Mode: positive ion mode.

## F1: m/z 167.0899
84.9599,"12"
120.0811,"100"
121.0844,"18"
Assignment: [M+H]+ of C9H11NO2, probably Phenylalanine, NC(Cc1ccccc1)C(=O)O. What was isolated is the M+1 isotope of that ion. RT 0.5 min.

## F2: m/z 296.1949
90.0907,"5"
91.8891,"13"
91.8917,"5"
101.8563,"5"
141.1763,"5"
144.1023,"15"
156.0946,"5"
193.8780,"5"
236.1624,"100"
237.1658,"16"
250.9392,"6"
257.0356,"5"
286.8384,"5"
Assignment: Small ions: 144.1023 C7H14NO2+, 90.0907 C4H12NO+. Formula: undetermined. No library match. RT 3.0 min.

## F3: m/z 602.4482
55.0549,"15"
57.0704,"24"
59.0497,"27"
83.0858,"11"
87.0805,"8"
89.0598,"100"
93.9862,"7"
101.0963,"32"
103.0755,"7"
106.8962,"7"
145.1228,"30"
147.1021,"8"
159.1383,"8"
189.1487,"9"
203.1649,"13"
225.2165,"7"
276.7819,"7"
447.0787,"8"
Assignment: [M+NH4]+ of C29H60O11; a weak lead is CCCCCOCCOCCOCCOCCOCCOCCOCCOCCOCCOCCOCCCC or something close to it. Class: Organooxygen compounds. RT 4.5 min.
Peak formulas, by exact mass: 203.1649: C11H23O3+; 189.1487: C10H21O3+; 159.1383: C9H19O2+; 147.1021: C7H15O3+; 145.1228: C8H17O2+; 103.0755: C5H11O2+; 101.0963: C6H13O+; 89.0598: C4H9O2+; 87.0805: C5H11O+; 83.0858: C6H11+; 59.0497: C3H7O+; 57.0704: C4H9+; 55.0549: C4H7+

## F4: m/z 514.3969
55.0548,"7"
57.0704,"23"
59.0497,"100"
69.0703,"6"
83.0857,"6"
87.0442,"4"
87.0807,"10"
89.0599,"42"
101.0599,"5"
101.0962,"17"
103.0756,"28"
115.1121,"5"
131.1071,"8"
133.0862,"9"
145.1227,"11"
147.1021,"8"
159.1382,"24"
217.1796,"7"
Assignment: Best ion formula, uncertain: C25H56NO9+. RT 4.6 min.
Peak formulas, by exact mass: 217.1796: C12H25O3+; 159.1382: C9H19O2+; 147.1021: C7H15O3+; 145.1227: C8H17O2+; 133.0862: C6H13O3+; 131.1071: C7H15O2+; 115.1121: C7H15O+; 103.0756: C5H11O2+; 101.0962: C6H13O+; 101.0599: C5H9O2+; 89.0599: C4H9O2+; 87.0807: C5H11O+; 87.0442: C4H7O2+; 83.0857: C6H11+; 69.0703: C5H9+; 59.0497: C3H7O+; 57.0704: C4H9+; 55.0548: C4H7+

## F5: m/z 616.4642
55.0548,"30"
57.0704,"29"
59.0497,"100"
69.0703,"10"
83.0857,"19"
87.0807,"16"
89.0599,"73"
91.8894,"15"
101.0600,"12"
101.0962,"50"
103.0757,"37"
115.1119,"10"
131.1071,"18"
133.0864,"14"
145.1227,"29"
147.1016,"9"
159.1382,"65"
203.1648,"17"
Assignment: [M+NH4]+ of C30H62O11; a weak lead is CCCCCCCCCCOCCOCCOCCOCCOCCOCCOCCOCCOCCOCCO or something close to it. Class: Organooxygen compounds. RT 4.8 min.
Peak formulas, by exact mass: 203.1648: C11H23O3+; 159.1382: C9H19O2+; 147.1016: C7H15O3+; 145.1227: C8H17O2+; 133.0864: C6H13O3+; 131.1071: C7H15O2+; 115.1119: C7H15O+; 103.0757: C5H11O2+; 101.0962: C6H13O+; 101.0600: C5H9O2+; 89.0599: C4H9O2+; 87.0807: C5H11O+; 83.0857: C6H11+; 69.0703: C5H9+; 59.0497: C3H7O+; 57.0704: C4H9+; 55.0548: C4H7+

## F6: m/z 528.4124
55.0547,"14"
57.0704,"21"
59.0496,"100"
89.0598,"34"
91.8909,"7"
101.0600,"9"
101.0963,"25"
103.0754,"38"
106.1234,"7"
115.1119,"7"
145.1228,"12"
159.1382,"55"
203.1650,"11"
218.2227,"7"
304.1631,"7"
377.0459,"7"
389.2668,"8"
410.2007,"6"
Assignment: Ion C26H58NO9+, likely [M+NH4]+ of C26H54O9; structure open. Class: Organooxygen compounds. RT 4.9 min.
Peak formulas, by exact mass: 203.1650: C11H23O3+; 159.1382: C9H19O2+; 145.1228: C8H17O2+; 115.1119: C7H15O+; 103.0754: C5H11O2+; 101.0963: C6H13O+; 101.0600: C5H9O2+; 89.0598: C4H9O2+; 59.0496: C3H7O+; 57.0704: C4H9+; 55.0547: C4H7+

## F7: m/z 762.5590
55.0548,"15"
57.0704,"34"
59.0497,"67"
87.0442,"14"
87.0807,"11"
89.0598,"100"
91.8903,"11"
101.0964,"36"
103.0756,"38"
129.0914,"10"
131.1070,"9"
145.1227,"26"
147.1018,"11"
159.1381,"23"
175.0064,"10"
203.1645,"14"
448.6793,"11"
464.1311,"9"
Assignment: Best ion formula, uncertain: C37H80NO14+. Class: Organooxygen compounds. RT 4.9 min.
Peak formulas, by exact mass: 203.1645: C11H23O3+; 159.1381: C9H19O2+; 147.1018: C7H15O3+; 145.1227: C8H17O2+; 131.1070: C7H15O2+; 129.0914: C7H13O2+; 103.0756: C5H11O2+; 101.0964: C6H13O+; 89.0598: C4H9O2+; 87.0807: C5H11O+; 87.0442: C4H7O2+; 59.0497: C3H7O+; 57.0704: C4H9+; 55.0548: C4H7+

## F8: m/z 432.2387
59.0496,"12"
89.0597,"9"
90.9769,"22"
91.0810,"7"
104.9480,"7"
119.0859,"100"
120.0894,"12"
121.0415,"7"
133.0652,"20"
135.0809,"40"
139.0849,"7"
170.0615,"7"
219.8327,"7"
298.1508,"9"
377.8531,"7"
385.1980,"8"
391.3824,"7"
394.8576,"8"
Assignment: Best ion formula, uncertain: C24H34NO6+. RT 5.0 min.
Peak formulas, by exact mass: 135.0809: C9H11O+; 133.0652: C9H9O+; 119.0859: C9H11+; 59.0496: C3H7O+
